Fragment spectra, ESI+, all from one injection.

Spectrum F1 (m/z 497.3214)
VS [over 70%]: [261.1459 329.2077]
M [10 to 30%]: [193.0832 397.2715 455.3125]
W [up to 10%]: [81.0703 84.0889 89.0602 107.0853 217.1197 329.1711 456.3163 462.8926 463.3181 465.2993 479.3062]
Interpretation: Ion formula probably C29H46NaO5+. Another ion of the same compound would help confirm this. Estimated probability 0.53. tR 7.7 min.
Fragment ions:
455.3125 = C27H44NaO4+ (C2H2O lost)
397.2715 = C24H38NaO3+
329.2077 = C19H30NaO3+
329.1711 = C18H26NaO4+
261.1459 = C14H22NaO3+
217.1197 = C12H18NaO2+
193.0832 = C9H14NaO3+
81.0703 = C6H9+

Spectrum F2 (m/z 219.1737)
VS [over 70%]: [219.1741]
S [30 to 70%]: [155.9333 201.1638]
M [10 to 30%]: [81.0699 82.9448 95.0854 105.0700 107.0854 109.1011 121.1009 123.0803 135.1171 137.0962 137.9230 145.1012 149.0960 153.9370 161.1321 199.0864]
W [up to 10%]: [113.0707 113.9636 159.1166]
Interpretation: The ion is C15H23O+. Estimated probability 1.00. tR 7.9 min.
Fragment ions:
219.1741 = C15H23O+ (precursor)
201.1638 = C15H21+ (H2O lost)
161.1321 = C12H17+ (C3H6O lost)
159.1166 = C12H15+ (C3H8O lost)
149.0960 = C10H13O+ (C5H10 lost)
145.1012 = C11H13+ (C4H10O lost)
137.0962 = C9H13O+ (C6H10 lost)
135.1171 = C10H15+ (C5H8O lost)
123.0803 = C8H11O+ (C7H12 lost)
121.1009 = C9H13+ (C6H10O lost)
109.1011 = C8H13+
107.0854 = C8H11+
105.0700 = C8H9+
95.0854 = C7H11+
81.0699 = C6H9+

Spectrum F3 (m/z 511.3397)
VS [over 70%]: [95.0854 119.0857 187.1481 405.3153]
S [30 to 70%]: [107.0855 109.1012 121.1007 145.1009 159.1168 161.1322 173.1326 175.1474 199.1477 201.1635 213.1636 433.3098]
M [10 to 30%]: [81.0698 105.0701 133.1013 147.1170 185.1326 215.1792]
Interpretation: Ion formula probably C32H47O5+. Estimated probability 0.81. tR 7.9 min.
Fragment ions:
433.3098 = C30H41O2+ (C2H6O3 lost)
405.3153 = C29H41O+
215.1792 = C16H23+
213.1636 = C16H21+
201.1635 = C15H21+
199.1477 = C15H19+
187.1481 = C14H19+
185.1326 = C14H17+
175.1474 = C13H19+
173.1326 = C13H17+
161.1322 = C12H17+
159.1168 = C12H15+
147.1170 = C11H15+
145.1009 = C11H13+
133.1013 = C10H13+
121.1007 = C9H13+
119.0857 = C9H11+
109.1012 = C8H13+
107.0855 = C8H11+
105.0701 = C8H9+
95.0854 = C7H11+
81.0698 = C6H9+

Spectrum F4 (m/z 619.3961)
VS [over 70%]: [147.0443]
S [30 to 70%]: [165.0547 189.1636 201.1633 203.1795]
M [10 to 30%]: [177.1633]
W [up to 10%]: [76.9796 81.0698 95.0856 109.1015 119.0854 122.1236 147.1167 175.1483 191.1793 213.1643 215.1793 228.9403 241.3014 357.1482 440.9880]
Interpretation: Tentatively 3-O-cis-Coumaroylmaslinic acid, CC1(C)CCC2(C(=O)O)CCC3(C)C(=CCC4C5(C)CC(O)C(OC(=O)C=Cc6ccc(O)cc6)C(C)(C)C5CCC43C)C2C1 or a related isomer (C39H54O6, [M+H]+). Class: Prenol lipids. Estimated probability 0.51. tR 7.9 min.
Structure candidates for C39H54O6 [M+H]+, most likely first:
3-O-cis-Coumaroylmaslinic acid, CC1(C)CCC2(C(=O)O)CCC3(C)C(=CCC4C5(C)CC(O)C(OC(=O)C=Cc6ccc(O)cc6)C(C)(C)C5CCC43C)C2C1 0.18
CC1CCC2(C(=O)O)CCC3(C)C(=CCC4C5(C)CC(O)C(OC(=O)C=Cc6ccc(O)cc6)C(C)(C)C5CCC43C)C2C1C 0.08
none of these 0.74
Fragment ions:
215.1793 = C16H23+
213.1643 = C16H21+
203.1795 = C15H23+
201.1633 = C15H21+
191.1793 = C14H23+
189.1636 = C14H21+
177.1633 = C13H21+
175.1483 = C13H19+
165.0547 = C9H9O3+
147.1167 = C11H15+
147.0443 = C9H7O2+
119.0854 = C9H11+
109.1015 = C8H13+
95.0856 = C7H11+
81.0698 = C6H9+

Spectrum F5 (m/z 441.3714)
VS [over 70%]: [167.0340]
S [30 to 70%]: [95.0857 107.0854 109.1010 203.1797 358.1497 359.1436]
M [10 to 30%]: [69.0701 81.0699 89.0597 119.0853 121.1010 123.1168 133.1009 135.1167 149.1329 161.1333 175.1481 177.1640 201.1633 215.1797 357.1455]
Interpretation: The ion is C30H49O2+. Estimated probability 1.00. tR 8.0 min.
Fragment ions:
215.1797 = C16H23+
203.1797 = C15H23+
201.1633 = C15H21+
177.1640 = C13H21+
175.1481 = C13H19+
161.1333 = C12H17+
149.1329 = C11H17+
135.1167 = C10H15+
133.1009 = C10H13+
123.1168 = C9H15+
121.1010 = C9H13+
119.0853 = C9H11+
109.1010 = C8H13+
107.0854 = C8H11+
95.0857 = C7H11+
81.0699 = C6H9+
69.0701 = C5H9+

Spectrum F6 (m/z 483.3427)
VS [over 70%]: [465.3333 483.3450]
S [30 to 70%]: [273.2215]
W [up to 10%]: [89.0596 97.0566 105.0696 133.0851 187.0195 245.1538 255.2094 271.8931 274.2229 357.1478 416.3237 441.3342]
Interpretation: Ion formula probably C29H48NaO4+. Class: Prenol lipids. Another ion of the same compound would help confirm this. Estimated probability 0.86. tR 8.0 min.
Fragment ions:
483.3450 = C29H48NaO4+ (precursor)
465.3333 = C29H46NaO3+ (H2O lost)
441.3342 = C27H46NaO3+ (C2H2O lost)
273.2215 = C19H29O+
245.1538 = C16H21O2+
105.0696 = C8H9+

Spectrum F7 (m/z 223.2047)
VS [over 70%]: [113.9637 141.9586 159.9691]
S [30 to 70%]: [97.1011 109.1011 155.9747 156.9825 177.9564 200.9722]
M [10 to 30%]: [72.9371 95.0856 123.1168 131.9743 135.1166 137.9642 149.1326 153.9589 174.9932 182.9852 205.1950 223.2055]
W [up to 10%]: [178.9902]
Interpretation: Likely formula C15H26O ([M+H]+, ion C15H27O+). Much of the strong signal is not assigned to this ion. tR 8.1 min.

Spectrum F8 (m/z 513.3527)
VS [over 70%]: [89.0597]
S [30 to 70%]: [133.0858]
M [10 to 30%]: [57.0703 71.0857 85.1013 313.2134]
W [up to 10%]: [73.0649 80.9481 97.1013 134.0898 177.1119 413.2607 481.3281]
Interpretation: Tentative formulas, best first: C25H54O8P+ (score 0.53, explains 82%); C27H49N2O7+ (score 0.09, explains 78%). Top candidate: [M+H]+ of C25H53O8P. Under C25H54O8P+: assigned ions: 481.3281 C24H50O7P+, 313.2134 C14H34O5P+, 177.1119 C8H17O4+, 133.0858 C6H13O3+, 89.0597 C4H9O2+, 85.1013 C6H13+, 71.0857 C5H11+, 57.0703 C4H9+. tR 8.1 min.

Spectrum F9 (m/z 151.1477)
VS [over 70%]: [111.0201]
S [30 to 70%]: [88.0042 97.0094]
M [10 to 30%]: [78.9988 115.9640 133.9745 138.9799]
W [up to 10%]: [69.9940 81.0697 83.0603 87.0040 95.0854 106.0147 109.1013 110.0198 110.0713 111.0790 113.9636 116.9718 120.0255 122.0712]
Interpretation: Ion formula probably C11H19+. The call may need more than this one scan. Much of the strong signal is not assigned to this ion. tR 8.2 min.

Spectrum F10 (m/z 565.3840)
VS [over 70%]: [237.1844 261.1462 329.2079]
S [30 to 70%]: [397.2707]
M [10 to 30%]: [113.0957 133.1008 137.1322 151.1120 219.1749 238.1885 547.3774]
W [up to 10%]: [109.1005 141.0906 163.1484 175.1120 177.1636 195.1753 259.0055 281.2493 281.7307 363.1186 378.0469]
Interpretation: Fragments with one fitting formula: 163.1484 C12H19+, 151.1120 C10H15O+, 141.0906 C8H13O2+, 137.1322 C10H17+, 133.1008 C10H13+, 113.0957 C7H13O+, 109.1005 C8H13+. Tentative formulas, best first: C34H54NaO5+ (score 0.10, explains 79%). tR 8.5 min.

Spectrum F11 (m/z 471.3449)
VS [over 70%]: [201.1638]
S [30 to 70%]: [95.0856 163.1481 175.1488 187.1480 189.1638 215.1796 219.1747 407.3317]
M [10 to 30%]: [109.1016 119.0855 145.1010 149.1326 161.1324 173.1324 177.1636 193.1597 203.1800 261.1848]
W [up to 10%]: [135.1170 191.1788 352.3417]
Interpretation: Losses from the precursor: CH2O2 + H2O to 407.3317. Fragments with one fitting formula: 173.1324 C13H17+, 163.1481 C12H19+, 161.1324 C12H17+, 149.1326 C11H17+, 145.1010 C11H13+, 135.1170 C10H15+, 119.0855 C9H11+, 109.1016 C8H13+, 95.0856 C7H11+. tR 8.6 min.

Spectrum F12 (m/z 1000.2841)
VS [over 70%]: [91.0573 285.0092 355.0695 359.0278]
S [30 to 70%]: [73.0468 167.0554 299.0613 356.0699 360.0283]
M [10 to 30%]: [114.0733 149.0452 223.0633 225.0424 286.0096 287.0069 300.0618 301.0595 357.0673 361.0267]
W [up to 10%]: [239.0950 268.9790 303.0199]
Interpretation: Reads as siloxane background ion. Estimated probability 0.95. tR 11.9 min.

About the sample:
Organism or sample type: Ovis aries
Instrument: Q Exactive
Material: feces
Extract: 50% methanol
Method: LC-MS/MS, Q Exactive, DDA
Data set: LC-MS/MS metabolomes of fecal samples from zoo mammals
